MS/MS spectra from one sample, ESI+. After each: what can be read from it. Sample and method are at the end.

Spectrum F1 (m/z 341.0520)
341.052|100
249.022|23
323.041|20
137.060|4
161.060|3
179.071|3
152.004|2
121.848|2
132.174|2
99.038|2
Precursor loses H2O to 323.041. Candidate ion formulas, none certain: C15H17O5S2+ 0.19. RT 123 s.

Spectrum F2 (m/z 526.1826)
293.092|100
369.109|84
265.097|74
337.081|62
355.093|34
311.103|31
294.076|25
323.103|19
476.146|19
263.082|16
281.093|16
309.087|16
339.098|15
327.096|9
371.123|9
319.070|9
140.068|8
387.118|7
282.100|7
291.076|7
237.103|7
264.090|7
Precursor loses C8H13NO5 to 323.103. Candidate ion formulas, none certain: C26H28N3O9+ 0.22. RT 148 s.

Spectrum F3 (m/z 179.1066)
179.106|100 [precursor]
133.101|60 [C10H13+ loss of CH2O2]
107.086|21 [C8H11+ loss of C3H4O2]
123.081|15 [C8H11O+ loss of C3H4O]
118.001|12
C11H15O2+; most likely C11H14O2 as [M+H]+. No structure assigned. RT 151 s.

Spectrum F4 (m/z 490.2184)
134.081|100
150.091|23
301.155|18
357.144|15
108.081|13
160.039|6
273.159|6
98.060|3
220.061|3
By mass alone: 134.081 C5H12NO3+, 108.081 C7H10N+. Candidate ion formulas, none certain: C24H32N3O8+ 0.45. RT 186 s.

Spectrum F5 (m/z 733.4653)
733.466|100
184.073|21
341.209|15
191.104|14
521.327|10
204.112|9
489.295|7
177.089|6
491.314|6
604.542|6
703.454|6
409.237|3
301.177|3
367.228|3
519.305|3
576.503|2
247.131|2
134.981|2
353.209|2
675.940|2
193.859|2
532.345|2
Precursor loses CH2O to 703.454. RT 309 s.

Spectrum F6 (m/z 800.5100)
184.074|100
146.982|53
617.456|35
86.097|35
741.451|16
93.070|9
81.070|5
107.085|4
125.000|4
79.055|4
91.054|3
By mass alone: 93.070 C7H9+, 86.097 C5H12N+. RT 319 s.

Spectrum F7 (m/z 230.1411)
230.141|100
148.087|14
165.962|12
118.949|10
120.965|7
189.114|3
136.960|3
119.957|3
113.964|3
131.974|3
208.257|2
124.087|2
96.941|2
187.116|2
Ion formula probably C12H16N5+. The call may need more than this one scan. RT 465 s.

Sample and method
Species: Cucumis melo (melon)
Instrument: Q Exactive
Material: leaves
Time: 5 days
Treatment: Pseudomonas chlororaphis 1606 alone
Title: bacterized leaves
